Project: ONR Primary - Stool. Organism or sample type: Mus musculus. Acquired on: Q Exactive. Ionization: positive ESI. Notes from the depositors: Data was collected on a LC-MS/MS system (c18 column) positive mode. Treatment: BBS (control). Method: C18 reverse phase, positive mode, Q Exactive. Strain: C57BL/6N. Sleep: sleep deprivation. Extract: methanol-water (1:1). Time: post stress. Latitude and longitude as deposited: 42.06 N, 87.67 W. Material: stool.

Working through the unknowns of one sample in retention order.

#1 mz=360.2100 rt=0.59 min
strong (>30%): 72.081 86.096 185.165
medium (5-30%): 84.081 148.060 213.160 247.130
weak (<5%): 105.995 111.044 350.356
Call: Low-mass fragments fit 86.096 C5H12N+, 84.081 C5H10N+, 72.081 C4H10N+. Commonly read as 86.096 (leucine or isoleucine immonium), 84.081 (lysine or pipecolate immonium), though other structures fit.

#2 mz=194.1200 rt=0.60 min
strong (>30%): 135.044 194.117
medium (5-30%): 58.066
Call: Ion C11H16NO2+, likely [M+H]+ of C11H15NO2; structure open. (p = 0.82).
Structure candidates for C11H15NO2 [M+H]+, most likely first: Butyl 4-aminobenzoate, CCCCOC(=O)c1ccc(N)cc1: 0.20; pentyl pyridine-4-carboxylate, CCCCCOC(=O)c1ccncc1: 0.04; something else: 0.76
Peak assignments: m/z 58.066 C3H8N+; m/z 135.044 C8H7O2+ (C3H9N lost); m/z 194.117 precursor

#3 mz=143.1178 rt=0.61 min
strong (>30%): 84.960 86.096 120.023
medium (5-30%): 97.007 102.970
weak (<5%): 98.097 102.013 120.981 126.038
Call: Ion C7H15N2O+, likely [M+H]+ of C7H14N2O; structure open. Much of the strong signal is not assigned to this ion.

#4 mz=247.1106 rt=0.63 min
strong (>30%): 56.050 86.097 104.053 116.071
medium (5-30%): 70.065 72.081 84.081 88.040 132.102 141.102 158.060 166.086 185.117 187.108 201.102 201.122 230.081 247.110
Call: [M+H]+ of C10H18N2O3S; probably Methionylproline, CSCCC(N)C(=O)N1CCCC1C(=O)O or a near isomer. Class: Carboxylic acids and derivatives. (p = 0.74).
Structure candidates for C10H18N2O3S [M+H]+, most likely first: Methionylproline, CSCCC(N)C(=O)N1CCCC1C(=O)O: 0.74; something else: 0.26
Peak assignments: m/z 56.050 C3H6N+; m/z 70.065 C4H8N+; m/z 72.081 C4H10N+; m/z 84.081 C5H10N+; m/z 86.097 C5H12N+; m/z 88.040 C3H6NO2+; m/z 104.053 C4H10NS+; m/z 116.071 C5H10NO2+; m/z 132.102 C6H14NO2+; m/z 141.102 C7H13N2O+; m/z 166.086 C9H12NO2+ (CH7NOS lost); m/z 185.117 C10H17O3+ (H2N2S lost); m/z 187.108 C8H15N2O3+ (C2H4S lost); m/z 201.122 C9H17N2O3+ (CH2S lost); m/z 247.110 precursor

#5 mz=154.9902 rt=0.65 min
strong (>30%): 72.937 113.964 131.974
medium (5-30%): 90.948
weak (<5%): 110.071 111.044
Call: Likely inorganic or metal-containing ion. (p = 0.80)

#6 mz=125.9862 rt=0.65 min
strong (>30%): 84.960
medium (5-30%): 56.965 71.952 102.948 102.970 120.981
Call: Probably not a sample metabolite as such: calcium adduct ion, CaC3H4NO2+. (p = 0.65)

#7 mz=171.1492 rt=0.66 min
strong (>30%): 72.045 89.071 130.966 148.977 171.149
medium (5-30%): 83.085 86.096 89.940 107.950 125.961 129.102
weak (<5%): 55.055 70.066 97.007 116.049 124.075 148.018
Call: Tentative composition C9H19N2O+.

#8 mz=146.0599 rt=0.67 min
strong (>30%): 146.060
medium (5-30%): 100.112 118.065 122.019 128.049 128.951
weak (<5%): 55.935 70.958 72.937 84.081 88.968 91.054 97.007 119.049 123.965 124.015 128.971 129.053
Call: Ion formula C9H8NO+; adduct and structure open.

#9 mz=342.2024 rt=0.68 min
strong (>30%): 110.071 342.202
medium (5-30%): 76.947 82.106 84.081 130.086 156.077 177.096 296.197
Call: Ion C16H28N3O5+, likely [M+H]+ of C16H27N3O5; structure open. A better scan would help confirm this. (p = 0.79).
Structure candidates for C16H27N3O5 [M+H]+, most likely first: CCC(C)C(NC(=O)C1CC(O)CN1C(=O)C1CCCN1)C(=O)O (in silico): 0.06; CC(C)CC(NC(=O)C1CC(O)CN1C(=O)C1CCCN1)C(=O)O (in silico): 0.04; something else: 0.90
Peak assignments: m/z 84.081 C5H10N+; m/z 110.071 C5H8N3+; m/z 130.086 C6H12NO2+; m/z 156.077 C6H10N3O2+; m/z 296.197 C15H26N3O3+ (CH2O2 lost); m/z 342.202 precursor

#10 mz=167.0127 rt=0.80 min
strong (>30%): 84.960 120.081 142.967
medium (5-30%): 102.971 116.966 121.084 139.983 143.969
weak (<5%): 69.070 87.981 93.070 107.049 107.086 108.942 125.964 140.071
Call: Probably not a sample metabolite as such: calcium adduct ion, CaC5H7N2O2+. (p = 0.86)

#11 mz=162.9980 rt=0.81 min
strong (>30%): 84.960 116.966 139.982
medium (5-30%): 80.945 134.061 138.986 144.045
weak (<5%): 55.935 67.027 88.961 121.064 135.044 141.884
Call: Likely inorganic or metal-containing ion. (p = 0.80)

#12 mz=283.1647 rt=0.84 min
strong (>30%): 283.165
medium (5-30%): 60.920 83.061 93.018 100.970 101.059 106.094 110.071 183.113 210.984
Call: Tentative composition C14H23N2O4+. A better scan would help confirm this. (p = 0.78).
Peak assignments: m/z 83.061 C4H7N2+; m/z 93.018 C2H5O4+; m/z 101.059 C5H9O2+; m/z 183.113 C9H15N2O2+; m/z 283.165 precursor

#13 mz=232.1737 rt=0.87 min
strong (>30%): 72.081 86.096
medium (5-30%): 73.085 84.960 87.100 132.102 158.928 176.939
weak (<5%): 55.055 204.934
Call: Tentatively ValylIsoleucine, CCC(C)C(NC(=O)C(N)C(C)C)C(=O)O or a related isomer (C11H22N2O3, [M+H]+). Class: Carboxylic acids and derivatives. What was isolated is the M+1 isotope of that ion. (p = 0.51)

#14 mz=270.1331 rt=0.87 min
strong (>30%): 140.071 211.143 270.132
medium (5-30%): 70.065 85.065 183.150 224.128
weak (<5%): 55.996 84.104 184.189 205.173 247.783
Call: Tentative composition C13H20NO5+. A better scan would help confirm this. (p = 0.77).
Peak assignments: m/z 70.065 C4H8N+; m/z 85.065 C5H9O+; m/z 140.071 C7H10NO2+; m/z 224.128 C12H18NO3+ (CH2O2 lost); m/z 270.132 precursor

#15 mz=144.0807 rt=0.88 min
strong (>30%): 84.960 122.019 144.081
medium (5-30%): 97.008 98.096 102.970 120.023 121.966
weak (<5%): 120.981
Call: Tentative composition C10H10N+. The call may need more than this one scan. Much of the strong signal is not assigned to this ion.

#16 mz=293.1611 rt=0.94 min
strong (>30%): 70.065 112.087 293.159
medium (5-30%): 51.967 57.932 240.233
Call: Low-mass fragments fit 112.087 C5H10N3+, 70.065 C4H8N+. Commonly read as 70.065 (proline immonium), though other structures fit. Tentative formulas, best first: C14H21N4O3+ (score 0.08, explains 70%).

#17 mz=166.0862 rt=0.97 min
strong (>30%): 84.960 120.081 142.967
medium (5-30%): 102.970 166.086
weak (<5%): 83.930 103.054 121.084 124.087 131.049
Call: Tentatively Phenylalanine, NC(Cc1ccccc1)C(=O)O or a related isomer (C9H11NO2, [M+H]+). Much of the strong signal is not assigned to this ion.

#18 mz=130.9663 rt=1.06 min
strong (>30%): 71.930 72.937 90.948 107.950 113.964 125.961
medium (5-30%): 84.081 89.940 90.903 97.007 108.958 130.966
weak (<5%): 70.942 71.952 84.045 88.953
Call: Likely inorganic or metal-containing ion. (p = 0.80)

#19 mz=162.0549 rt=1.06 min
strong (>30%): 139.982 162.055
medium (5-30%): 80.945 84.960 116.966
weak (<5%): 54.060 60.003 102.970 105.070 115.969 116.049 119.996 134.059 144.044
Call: Probably not a sample metabolite as such: magnesium adduct ion, MgC3H12N3OS+. (p = 0.56)

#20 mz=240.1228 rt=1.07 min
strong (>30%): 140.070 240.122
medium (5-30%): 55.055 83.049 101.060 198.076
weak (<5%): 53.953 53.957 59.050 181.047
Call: Ion C12H18NO4+, likely [M+H]+ of C12H17NO4; structure open. A better scan would help confirm this. (p = 0.70).
Peak assignments: m/z 55.055 C4H7+; m/z 59.050 C3H7O+; m/z 83.049 C5H7O+; m/z 101.060 C5H9O2+; m/z 140.070 C7H10NO2+; m/z 198.076 C9H12NO4+ (C3H6 lost); m/z 240.122 precursor

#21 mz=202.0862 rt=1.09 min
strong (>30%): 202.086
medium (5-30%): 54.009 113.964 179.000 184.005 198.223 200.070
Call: Tentative composition C12H12NO2+. A better scan would help confirm this.

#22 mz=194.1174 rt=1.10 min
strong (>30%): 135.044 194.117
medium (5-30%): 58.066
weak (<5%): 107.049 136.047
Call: Ion C11H16NO2+, likely [M]+ of C11H16NO2; structure open. (p = 0.88).
Structure candidates for C11H16NO2 [M]+, most likely first: (4-carboxyphenyl)methyl-trimethylazanium, C[N+](C)(C)Cc1ccc(C(=O)O)cc1: 0.50; (3-carboxyphenyl)methyl-trimethylazanium, C[N+](C)(C)Cc1cccc(C(=O)O)c1: 0.06; something else: 0.44
Peak assignments: m/z 58.066 C3H8N+; m/z 107.049 C7H7O+ (C4H9NO lost); m/z 135.044 C8H7O2+ (C3H9N lost); m/z 194.117 precursor

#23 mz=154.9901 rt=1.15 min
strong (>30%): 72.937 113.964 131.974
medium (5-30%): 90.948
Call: Likely inorganic or metal-containing ion. (p = 0.80)

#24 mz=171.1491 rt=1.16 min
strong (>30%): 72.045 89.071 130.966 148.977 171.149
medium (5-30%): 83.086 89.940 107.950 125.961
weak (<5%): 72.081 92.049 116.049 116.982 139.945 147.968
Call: Tentative composition C9H19N2O+.

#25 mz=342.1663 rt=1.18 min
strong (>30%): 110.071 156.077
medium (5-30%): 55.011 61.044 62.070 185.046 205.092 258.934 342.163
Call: Tentative composition C15H24N3O6+. A better scan would help confirm this. (p = 0.63).
Peak assignments: m/z 110.071 C5H8N3+; m/z 156.077 C6H10N3O2+; m/z 342.163 precursor
